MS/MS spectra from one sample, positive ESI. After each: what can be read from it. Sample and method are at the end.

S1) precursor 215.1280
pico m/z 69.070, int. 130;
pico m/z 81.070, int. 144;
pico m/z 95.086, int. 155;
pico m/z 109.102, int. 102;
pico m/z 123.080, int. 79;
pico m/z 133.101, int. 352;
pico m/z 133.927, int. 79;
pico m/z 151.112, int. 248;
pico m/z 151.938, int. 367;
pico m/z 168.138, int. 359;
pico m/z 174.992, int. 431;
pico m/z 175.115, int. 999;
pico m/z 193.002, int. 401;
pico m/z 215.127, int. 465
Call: Ion formula probably C11H19O4+. This scan alone may not settle the call. It comes off at 2.6 min.

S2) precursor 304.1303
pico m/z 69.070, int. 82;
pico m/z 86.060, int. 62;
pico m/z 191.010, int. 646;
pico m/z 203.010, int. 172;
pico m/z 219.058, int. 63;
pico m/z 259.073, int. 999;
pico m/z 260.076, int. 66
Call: Neutral losses: C2H7N to 259.073. Small ions: 86.060 C4H8NO+, 69.070 C5H9+. No formula scored well. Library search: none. It comes off at 2.5 min.

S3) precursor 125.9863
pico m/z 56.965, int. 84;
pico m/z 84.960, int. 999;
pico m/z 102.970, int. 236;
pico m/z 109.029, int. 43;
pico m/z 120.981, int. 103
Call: Probably not a sample metabolite as such: calcium adduct ion, CaC3H4NO2+. (p = 0.65). It comes off at 2.5 min.

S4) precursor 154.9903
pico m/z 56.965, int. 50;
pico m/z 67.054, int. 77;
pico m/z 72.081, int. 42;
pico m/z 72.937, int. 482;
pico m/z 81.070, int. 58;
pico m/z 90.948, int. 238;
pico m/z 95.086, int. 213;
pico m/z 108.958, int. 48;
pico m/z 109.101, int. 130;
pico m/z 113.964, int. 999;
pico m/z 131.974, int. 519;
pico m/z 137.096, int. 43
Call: Reads as inorganic or metal-containing ion. (p = 0.80). It comes off at 2.6 min.

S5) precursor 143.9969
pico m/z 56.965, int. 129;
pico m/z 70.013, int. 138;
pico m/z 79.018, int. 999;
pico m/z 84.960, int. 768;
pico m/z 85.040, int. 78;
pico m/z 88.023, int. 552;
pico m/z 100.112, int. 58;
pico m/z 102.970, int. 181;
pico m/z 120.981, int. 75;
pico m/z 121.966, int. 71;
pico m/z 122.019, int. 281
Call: Small ions: 79.018 C5H3O+. No formula scored well. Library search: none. It comes off at 2.6 min.

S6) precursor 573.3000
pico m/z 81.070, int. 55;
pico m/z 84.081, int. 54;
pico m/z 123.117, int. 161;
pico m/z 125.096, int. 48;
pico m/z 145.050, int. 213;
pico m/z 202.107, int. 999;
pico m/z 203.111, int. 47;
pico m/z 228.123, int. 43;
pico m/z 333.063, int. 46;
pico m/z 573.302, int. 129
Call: Small ions: 123.117 C9H15+, 84.081 C5H10N+, 81.070 C6H9+. Candidate ion formulas, none certain: C27H45N2O11+ (91% of fragment height). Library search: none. It comes off at 2.6 min.

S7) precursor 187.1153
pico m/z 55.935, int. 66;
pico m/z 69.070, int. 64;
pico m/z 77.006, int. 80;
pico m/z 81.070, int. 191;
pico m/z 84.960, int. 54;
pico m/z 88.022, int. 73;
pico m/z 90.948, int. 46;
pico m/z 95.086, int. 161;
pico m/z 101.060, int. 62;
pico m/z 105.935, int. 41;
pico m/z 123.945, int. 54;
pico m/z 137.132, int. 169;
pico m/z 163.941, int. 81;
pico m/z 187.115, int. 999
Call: C10H19OS+; most likely C10H18OS as [M+H]+. No structure assigned. (p = 0.77). It comes off at 2.5 min.
Chance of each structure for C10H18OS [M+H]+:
18% 2-hydroxysulfanyl-1,7,7-trimethylbicyclo[2.2.1]heptane, CC1(C)C2CCC1(C)C(SO)C2
82% something else
Peaks:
69.070 = C5H9+ (C5H10OS lost)
77.006 = C2H5OS+ (C8H14 lost)
81.070 = C6H9+ (C4H10OS lost)
95.086 = C7H11+ (C3H8OS lost)
137.132 = C10H17+ (H2OS lost)
187.115 = C10H19OS+ precursor

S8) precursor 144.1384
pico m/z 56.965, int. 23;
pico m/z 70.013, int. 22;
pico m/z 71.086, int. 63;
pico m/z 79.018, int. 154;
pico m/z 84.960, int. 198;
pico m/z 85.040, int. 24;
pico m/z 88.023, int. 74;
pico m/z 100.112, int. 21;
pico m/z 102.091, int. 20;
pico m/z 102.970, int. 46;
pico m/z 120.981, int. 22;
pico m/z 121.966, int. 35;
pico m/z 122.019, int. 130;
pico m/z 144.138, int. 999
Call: C8H18NO+; most likely C8H17NO as [M+H]+. No structure assigned. It comes off at 2.7 min.

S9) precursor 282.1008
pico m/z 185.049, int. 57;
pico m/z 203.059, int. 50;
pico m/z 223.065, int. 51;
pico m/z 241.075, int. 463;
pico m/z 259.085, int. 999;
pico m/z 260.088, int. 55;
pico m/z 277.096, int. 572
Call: Reads as metal adduct ion. (p = 0.75). It comes off at 2.6 min.

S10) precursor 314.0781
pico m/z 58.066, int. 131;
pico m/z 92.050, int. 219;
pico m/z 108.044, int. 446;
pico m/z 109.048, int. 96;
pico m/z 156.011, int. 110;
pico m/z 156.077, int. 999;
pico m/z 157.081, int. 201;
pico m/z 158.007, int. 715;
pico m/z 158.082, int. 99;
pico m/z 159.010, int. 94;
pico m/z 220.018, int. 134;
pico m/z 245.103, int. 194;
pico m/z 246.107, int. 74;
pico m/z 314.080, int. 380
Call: Small ions: 156.077 C6H10N3O2+, 108.044 C6H6NO+, 92.050 C6H6N+, 58.066 C3H8N+. No formula scored well. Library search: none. It comes off at 2.6 min.

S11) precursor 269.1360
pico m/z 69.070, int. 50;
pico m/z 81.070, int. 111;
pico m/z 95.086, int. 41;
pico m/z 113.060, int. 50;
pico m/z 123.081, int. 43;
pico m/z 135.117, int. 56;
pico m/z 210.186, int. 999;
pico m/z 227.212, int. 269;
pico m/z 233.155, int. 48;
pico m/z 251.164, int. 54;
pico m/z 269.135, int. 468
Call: Ion formula probably C12H22NaO5+. Much of the strong signal is not assigned to this ion. It comes off at 2.5 min.

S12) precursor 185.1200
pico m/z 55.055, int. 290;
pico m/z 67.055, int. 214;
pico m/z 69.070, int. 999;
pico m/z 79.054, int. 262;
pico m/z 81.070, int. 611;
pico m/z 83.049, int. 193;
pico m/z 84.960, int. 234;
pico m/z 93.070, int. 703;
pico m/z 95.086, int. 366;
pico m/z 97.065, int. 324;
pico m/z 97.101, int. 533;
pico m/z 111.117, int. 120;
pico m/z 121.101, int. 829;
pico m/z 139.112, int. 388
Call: No formula scored well. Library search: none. It comes off at 2.6 min.

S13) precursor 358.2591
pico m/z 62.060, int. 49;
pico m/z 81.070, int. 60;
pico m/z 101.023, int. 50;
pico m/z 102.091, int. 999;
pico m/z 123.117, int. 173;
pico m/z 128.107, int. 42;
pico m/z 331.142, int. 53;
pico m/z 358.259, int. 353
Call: Ion formula probably C19H36NO5+. (p = 0.61). It comes off at 2.6 min.
Chance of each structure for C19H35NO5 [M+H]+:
12% CCCCOC(=O)CCC(=O)OC1CC(C)(C)N(CCO)C(C)(C)C1 (in silico)
88% something else
Peaks:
62.060 = C2H8NO+
81.070 = C6H9+
101.023 = C4H5O3+
102.091 = C5H12NO+
123.117 = C9H15+
128.107 = C7H14NO+
358.259 = C19H36NO5+ precursor

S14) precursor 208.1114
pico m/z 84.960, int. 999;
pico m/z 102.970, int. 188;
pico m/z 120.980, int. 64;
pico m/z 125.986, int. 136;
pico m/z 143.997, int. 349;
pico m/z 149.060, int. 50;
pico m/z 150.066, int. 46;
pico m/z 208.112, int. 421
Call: Ion formula probably C15H14N+. This scan alone may not settle the call. Much of the strong signal is not assigned to this ion. It comes off at 2.6 min.

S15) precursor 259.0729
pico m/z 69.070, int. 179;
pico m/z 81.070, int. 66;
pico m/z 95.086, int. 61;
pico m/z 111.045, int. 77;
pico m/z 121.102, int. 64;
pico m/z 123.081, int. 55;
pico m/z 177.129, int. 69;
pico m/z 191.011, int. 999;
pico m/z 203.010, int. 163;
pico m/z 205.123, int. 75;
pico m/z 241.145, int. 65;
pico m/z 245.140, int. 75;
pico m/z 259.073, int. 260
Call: Neutral losses: C4H8 to 203.010, C5H8 to 191.011. Small ions: 123.081 C8H11O+, 121.102 C9H13+, 111.045 C6H7O2+, 95.086 C7H11+, 81.070 C6H9+, 69.070 C5H9+. Candidate ion formulas, none certain: C11H16O5P+ (69% of fragment height); C12H16ClO4+ (72% of fragment height). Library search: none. It comes off at 2.5 min.

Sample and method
Source given for the study: environmental samples
Instrument: Q Exactive
Preparation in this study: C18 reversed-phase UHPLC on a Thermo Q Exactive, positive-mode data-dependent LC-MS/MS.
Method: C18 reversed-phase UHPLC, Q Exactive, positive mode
Data set: EMP 500 Metabolomics
Tags: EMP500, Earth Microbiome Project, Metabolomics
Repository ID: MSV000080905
